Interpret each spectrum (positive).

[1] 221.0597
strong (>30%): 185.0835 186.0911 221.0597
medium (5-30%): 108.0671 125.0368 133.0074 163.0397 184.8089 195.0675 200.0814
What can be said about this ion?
The ion is C10H10ClN4+. This scan alone may not settle the call. RT = 0.7 min

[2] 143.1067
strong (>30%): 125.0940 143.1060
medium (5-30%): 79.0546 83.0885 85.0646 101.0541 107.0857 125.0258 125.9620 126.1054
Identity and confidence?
The ion is C8H15O2+. This scan alone may not settle the call. RT = 0.8 min

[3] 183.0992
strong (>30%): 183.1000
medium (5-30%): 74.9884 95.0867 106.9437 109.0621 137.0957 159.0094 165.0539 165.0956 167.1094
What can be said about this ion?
Likely inorganic or metal-containing ion. This scan alone may not settle the call. Estimated probability 0.78. RT = 0.7 min

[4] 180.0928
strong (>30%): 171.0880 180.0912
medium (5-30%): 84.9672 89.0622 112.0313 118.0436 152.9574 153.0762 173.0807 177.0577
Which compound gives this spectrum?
No confident match or formula. RT = 0.9 min

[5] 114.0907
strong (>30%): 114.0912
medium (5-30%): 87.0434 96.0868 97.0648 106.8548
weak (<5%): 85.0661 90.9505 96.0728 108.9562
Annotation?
The ion is C6H12NO+. This scan alone may not settle the call. RT = 0.9 min

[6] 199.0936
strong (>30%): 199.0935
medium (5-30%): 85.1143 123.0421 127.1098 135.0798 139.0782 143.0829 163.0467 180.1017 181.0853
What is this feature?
Tentative composition C8H16NaO4+. This scan alone may not settle the call. RT = 0.7 min

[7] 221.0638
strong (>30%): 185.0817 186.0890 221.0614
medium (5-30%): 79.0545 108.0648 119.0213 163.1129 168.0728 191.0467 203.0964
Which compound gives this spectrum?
Low-mass fragments fit 79.0545 C6H7+. RT = 0.7 min

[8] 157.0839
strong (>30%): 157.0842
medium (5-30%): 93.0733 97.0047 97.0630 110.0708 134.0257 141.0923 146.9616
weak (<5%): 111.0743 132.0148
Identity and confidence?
Tentative composition C6H14NaO3+. Another ion of the same compound would help confirm this. RT = 0.7 min
